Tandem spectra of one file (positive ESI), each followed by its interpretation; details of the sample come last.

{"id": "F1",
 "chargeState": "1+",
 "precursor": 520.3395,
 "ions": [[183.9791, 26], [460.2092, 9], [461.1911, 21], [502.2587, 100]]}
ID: Ion formula C26H51NO7P+; adduct and structure open. A better scan would help confirm this. Much of the strong signal is not assigned to this ion. Retention 438 s.

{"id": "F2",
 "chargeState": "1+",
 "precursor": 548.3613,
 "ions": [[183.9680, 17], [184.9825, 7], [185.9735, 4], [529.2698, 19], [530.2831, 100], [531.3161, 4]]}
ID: Ion formula probably C28H53NO7P+. What was isolated is the M+2 isotope of that ion. Retention 442 s.

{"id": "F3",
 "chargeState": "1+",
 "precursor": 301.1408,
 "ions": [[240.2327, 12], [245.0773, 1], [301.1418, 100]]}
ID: Ion formula C16H22NaO4+; adduct and structure open. This ion alone may not settle the call. Retention 446 s.

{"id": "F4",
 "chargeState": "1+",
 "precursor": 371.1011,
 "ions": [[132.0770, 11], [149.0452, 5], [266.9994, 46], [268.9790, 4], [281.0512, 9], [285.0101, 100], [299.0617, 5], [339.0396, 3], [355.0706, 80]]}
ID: Likely siloxane background ion. A better scan would help confirm this. (p = 0.93). Retention 446 s.

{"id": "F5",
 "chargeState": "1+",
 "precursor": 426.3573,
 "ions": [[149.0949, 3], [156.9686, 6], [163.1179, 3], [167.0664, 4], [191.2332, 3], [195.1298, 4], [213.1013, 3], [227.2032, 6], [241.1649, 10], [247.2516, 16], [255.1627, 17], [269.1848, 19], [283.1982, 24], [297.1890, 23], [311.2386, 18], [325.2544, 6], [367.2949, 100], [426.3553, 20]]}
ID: Ion formula probably C25H48NO4+. A better scan would help confirm this. Much of the strong signal is not assigned to this ion. Retention 449 s.

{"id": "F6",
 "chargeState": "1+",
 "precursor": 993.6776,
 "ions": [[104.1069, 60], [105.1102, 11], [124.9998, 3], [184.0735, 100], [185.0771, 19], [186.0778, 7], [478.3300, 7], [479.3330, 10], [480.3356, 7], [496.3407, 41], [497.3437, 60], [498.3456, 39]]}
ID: Ion formula probably C48H101N2O14P2+. What was isolated is the M+2 isotope of that ion. (p = 0.70). Retention 454 s.

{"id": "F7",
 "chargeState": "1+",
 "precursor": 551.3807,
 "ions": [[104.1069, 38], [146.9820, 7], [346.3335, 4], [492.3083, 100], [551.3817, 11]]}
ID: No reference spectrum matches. No confident formula. Neutral losses: C3H9N to 492.3083. Small ions: 104.1069 C5H14NO+. Retention 463 s.

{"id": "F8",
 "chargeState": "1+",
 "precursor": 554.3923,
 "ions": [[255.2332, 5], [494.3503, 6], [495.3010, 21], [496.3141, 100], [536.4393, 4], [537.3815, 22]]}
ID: Ion formula probably C26H57N3O7P+. A better scan would help confirm this. (p = 0.70). Retention 464 s.
Fragment ions: 496.3141: C22H47N3O7P+ (loss of C4H10)

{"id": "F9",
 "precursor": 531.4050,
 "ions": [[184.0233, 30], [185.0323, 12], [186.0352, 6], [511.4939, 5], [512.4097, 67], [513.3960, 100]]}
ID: Ion formula probably C33H55O5+. A better scan would help confirm this. Much of the strong signal is not assigned to this ion. Retention 465 s.

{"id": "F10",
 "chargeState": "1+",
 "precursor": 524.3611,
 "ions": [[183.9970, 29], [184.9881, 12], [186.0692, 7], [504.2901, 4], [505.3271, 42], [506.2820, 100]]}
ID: Ion formula C26H53NO7P+; adduct and structure open. What was isolated is the M+2 isotope of that ion. Retention 469 s.

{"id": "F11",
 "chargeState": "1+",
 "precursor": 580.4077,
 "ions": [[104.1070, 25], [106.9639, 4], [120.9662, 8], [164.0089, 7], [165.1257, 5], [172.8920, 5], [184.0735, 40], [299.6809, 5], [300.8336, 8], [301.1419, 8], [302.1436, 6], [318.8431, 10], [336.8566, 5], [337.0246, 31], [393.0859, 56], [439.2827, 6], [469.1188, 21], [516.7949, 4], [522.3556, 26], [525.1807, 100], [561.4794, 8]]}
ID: Ion formula probably C28H59N3O7P+. A better scan would help confirm this. Much of the strong signal is not assigned to this ion. Retention 471 s.

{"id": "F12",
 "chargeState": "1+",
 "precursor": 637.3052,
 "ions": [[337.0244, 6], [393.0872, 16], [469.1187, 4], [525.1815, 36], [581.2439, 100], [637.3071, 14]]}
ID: Ion formula probably C33H51O8P2+. This ion alone may not settle the call. (p = 0.70). Retention 473 s.
Fragment ions: 637.3071: C33H51O8P2+ precursor; 581.2439: C29H43O8P2+ (loss of C4H8); 525.1815: C25H35O8P2+; 393.0872: C15H23O8P2+; 337.0244: C11H15O8P2+

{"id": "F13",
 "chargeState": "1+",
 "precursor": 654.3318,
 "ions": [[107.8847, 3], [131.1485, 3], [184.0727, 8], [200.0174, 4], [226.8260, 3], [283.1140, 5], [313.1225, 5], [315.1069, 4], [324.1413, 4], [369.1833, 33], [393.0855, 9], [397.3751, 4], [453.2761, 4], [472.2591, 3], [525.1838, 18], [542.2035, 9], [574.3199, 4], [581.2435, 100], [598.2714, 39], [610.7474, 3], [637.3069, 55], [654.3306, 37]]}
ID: Ion formula probably C33H54NO8P2+. A better scan would help confirm this. (p = 0.78). Retention 474 s.
Fragment ions: 654.3306: C33H54NO8P2+ precursor; 637.3069: C33H51O8P2+ (loss of NH3); 598.2714: C29H46NO8P2+ (loss of C4H8); 581.2435: C29H43O8P2+ (loss of C4H11N); 393.0855: C15H23O8P2+; 369.1833: C19H30O5P+; 313.1225: C22H17O2+; 184.0727: C5H15NO4P+

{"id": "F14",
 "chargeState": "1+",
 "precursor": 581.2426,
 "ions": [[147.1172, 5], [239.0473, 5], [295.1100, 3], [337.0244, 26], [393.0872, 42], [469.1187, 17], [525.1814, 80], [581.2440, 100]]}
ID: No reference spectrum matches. Formula candidates: C29H43O8P2+ 0.12. Neutral losses: C4H8 to 525.1814. Small ions: 147.1172 C11H15+. Retention 480 s.

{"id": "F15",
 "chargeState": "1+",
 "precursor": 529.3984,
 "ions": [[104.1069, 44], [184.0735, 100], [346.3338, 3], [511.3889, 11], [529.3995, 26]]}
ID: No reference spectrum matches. Formula candidates: C32H53N2O4+ 0.79; C25H58N2O7P+ 0.19. The first would be C32H52N2O4 as [M+H]+. Assuming C32H53N2O4+: assigned ions: 511.3889 C32H51N2O3+, 104.1069 C5H14NO+. Neutral losses: H2O to 511.3889. Retention 485 s.

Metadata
Species: Homo sapiens
Mass spectrometer: LTQ Velos ETD
Study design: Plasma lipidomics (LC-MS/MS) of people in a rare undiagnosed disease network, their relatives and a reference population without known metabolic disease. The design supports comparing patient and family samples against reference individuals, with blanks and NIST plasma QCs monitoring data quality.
Method: LC-MS/MS lipidomics positive mode
Material: blood plasma
Clinical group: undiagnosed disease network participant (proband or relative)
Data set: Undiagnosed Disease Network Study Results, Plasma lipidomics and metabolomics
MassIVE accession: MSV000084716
